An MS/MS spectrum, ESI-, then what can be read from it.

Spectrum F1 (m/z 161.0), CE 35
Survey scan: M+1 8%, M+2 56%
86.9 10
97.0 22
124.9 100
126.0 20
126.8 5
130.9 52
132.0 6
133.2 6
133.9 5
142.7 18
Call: Tentative composition C6H3Cl2O-. This spectrum alone may not be enough to confirm it. Observed at 1384 s.

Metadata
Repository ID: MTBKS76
